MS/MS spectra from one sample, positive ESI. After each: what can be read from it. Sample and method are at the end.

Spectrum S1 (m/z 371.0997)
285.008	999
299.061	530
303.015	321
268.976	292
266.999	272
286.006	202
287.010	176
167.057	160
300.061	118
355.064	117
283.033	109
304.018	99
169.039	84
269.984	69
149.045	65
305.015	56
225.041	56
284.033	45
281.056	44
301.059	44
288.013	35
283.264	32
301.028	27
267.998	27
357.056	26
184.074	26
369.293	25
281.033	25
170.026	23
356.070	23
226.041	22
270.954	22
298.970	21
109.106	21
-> Reads as siloxane background ion. Estimated probability 0.95. It comes off at 461 s.

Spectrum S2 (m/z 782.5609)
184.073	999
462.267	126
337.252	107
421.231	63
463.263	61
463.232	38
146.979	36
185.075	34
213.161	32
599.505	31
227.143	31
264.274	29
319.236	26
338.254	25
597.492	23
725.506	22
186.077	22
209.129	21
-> Tentative composition C42H82NNaO8P+. Likely class: Glycerophospholipids. Estimated probability 0.71. It comes off at 471 s.
Fragment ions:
  337.252: C24H33O+

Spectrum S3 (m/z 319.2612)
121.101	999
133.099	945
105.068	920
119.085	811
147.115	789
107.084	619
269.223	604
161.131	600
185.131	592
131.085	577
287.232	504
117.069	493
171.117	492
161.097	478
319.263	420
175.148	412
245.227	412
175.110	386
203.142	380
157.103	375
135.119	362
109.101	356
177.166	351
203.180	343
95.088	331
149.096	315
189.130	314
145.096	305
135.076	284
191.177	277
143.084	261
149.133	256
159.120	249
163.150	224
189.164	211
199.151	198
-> A weak lead: FA 20:4 methyl ester, C21H34O2, [M+H]+. Estimated probability 0.59. It comes off at 479 s.
Fragment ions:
  105.068: C8H9+
  107.084: C8H11+
  109.101: C8H13+
  117.069: C9H9+
  119.085: C9H11+
  121.101: C9H13+
  131.085: C10H11+
  143.084: C11H11+
  149.096: C10H13O+
  149.133: C11H17+
  161.131: C12H17+
  171.117: C13H15+
  175.110: C12H15O+
  175.148: C13H19+
  189.164: C14H21+
  203.142: C14H19O+
  203.180: C15H23+
  245.227: C18H29+ loss of C3H6O2
  319.263: C21H35O2+ (precursor)

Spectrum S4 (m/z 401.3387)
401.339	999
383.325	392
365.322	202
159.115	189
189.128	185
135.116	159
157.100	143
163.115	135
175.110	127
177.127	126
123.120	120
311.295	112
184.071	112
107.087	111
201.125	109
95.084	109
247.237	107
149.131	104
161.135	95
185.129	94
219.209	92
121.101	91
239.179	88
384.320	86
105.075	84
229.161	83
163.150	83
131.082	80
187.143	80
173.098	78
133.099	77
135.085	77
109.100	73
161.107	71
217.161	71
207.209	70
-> Ion formula C27H45O2+; adduct and structure open. A better scan would help confirm this. It comes off at 482 s.

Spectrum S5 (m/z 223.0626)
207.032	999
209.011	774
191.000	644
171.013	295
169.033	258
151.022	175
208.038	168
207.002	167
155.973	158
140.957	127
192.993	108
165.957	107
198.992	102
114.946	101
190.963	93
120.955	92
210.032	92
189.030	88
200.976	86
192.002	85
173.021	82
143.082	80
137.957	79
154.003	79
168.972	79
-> Reads as siloxane background ion. A better scan would help confirm this. Estimated probability 0.93. It comes off at 490 s.

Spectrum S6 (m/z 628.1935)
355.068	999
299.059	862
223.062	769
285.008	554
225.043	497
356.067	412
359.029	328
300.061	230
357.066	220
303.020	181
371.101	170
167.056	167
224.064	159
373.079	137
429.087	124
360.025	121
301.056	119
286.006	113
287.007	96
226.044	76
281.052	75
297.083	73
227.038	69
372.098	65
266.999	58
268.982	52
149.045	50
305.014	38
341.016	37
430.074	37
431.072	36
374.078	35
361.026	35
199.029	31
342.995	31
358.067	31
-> Reads as siloxane background ion. Estimated probability 0.95. It comes off at 490 s.

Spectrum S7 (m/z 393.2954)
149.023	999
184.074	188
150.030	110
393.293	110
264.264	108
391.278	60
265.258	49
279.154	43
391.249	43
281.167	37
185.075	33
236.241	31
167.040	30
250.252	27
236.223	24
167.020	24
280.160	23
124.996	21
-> Tentative composition C22H42NaO4+. A better scan would help confirm this. It comes off at 493 s.

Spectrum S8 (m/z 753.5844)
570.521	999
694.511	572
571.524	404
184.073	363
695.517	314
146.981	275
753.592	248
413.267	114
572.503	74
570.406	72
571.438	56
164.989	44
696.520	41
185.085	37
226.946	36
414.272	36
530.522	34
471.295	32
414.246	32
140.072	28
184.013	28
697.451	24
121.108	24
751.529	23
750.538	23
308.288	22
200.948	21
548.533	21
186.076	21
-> Probably SM 36:1;O2, C41H83N2O6P, as [M+Na]+. A better scan would help confirm this. Estimated probability 0.75. It comes off at 494 s.
Fragment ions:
  694.511: C38H74NNaO6P+ loss of C3H9N
  753.592: C41H83N2NaO6P+ (precursor)

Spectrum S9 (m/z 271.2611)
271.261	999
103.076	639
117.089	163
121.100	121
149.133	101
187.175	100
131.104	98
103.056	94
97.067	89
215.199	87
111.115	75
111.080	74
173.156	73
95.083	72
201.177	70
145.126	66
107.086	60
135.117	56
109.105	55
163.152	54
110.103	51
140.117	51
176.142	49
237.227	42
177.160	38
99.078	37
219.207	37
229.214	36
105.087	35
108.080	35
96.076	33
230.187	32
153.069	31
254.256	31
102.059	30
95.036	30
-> [M+H]+ of C17H34O2; probably Methyl hexadecanoate, CCCCCCCCCCCCCCCC(=O)OC or a near isomer. Estimated probability 0.89. It comes off at 500 s.
Chance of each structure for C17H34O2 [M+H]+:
  0.38 Methyl hexadecanoate, CCCCCCCCCCCCCCCC(=O)OC
  0.62 other
Fragment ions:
  103.076: C5H11O2+
  107.086: C8H11+
  111.080: C7H11O+
  121.100: C9H13+
  135.117: C10H15+
  149.133: C11H17+
  215.199: C13H27O2+ loss of C4H8
  229.214: C14H29O2+ loss of C3H6
  271.261: C17H35O2+ (precursor)

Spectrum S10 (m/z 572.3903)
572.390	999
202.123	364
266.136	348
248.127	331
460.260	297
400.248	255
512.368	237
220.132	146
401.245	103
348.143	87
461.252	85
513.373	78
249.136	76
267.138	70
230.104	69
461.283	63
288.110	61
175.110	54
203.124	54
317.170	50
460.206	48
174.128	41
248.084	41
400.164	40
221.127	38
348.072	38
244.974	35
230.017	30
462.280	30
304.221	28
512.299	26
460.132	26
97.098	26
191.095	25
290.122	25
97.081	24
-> Mass differences fit C2H4O2 to 512.368. Small ions: 174.128 C12H16N+. No formula scored well. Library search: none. It comes off at 502 s.

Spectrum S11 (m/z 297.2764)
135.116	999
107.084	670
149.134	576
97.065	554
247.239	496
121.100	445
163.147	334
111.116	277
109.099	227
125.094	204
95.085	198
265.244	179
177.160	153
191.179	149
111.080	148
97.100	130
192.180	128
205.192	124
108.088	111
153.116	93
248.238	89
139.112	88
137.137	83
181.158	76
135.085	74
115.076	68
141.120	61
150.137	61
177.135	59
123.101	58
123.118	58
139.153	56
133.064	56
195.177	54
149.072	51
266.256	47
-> A weak lead: FA 18:1 methyl ester, C19H36O2, [M+H]+. Estimated probability 0.54. It comes off at 503 s.
Fragment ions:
  95.085: C7H11+
  97.065: C6H9O+
  97.100: C7H13+
  107.084: C8H11+
  111.080: C7H11O+
  111.116: C8H15+
  121.100: C9H13+
  135.116: C10H15+
  139.112: C9H15O+
  163.147: C12H19+
  181.158: C12H21O+
  247.239: C18H31+ loss of CH6O2

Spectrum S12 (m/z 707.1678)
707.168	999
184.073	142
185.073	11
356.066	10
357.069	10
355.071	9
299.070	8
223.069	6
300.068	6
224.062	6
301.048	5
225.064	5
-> Reads as siloxane background ion. A better scan would help confirm this. Estimated probability 0.93. It comes off at 515 s.

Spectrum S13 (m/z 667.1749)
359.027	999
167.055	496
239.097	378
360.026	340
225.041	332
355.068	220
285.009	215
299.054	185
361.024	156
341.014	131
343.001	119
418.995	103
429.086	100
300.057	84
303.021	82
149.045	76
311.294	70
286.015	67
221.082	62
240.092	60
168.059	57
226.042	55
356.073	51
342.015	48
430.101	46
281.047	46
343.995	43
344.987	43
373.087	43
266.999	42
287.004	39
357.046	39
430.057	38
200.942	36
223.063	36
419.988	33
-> Reads as siloxane background ion. Estimated probability 0.95. It comes off at 517 s.

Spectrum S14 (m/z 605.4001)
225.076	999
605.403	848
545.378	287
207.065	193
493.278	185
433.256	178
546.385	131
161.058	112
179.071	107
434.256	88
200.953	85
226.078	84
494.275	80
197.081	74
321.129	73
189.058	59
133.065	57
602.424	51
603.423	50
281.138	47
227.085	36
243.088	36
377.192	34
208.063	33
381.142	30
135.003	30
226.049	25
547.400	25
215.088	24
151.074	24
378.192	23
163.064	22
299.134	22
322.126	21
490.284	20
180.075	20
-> Tentative composition C33H58NaO8+. Estimated probability 0.67. It comes off at 518 s.
Fragment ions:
  133.065: C9H9O+
  161.058: C10H9O2+
  179.071: C10H11O3+
  197.081: C10H13O4+
  207.065: C11H11O4+
  225.076: C11H13O5+
  281.138: C15H21O5+
  433.256: C23H38NaO6+
  493.278: C25H42NaO8+
  545.378: C31H54NaO6+ loss of C2H4O2
  605.403: C33H58NaO8+ (precursor)

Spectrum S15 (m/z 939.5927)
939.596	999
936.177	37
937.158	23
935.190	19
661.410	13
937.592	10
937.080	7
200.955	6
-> Tentative composition C51H88O13P+. A better scan would help confirm this. It comes off at 518 s.

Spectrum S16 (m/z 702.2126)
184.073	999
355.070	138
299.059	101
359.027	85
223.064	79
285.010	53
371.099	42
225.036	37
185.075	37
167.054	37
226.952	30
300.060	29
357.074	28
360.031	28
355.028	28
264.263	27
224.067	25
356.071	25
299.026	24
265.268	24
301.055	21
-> Reads as siloxane background ion. Estimated probability 0.95. It comes off at 519 s.

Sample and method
Source given for the study: animalia
MS platform: maXis
Preparation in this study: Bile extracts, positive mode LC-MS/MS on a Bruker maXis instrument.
Method: positive mode LC-MS/MS, maXis
Material: bile
Data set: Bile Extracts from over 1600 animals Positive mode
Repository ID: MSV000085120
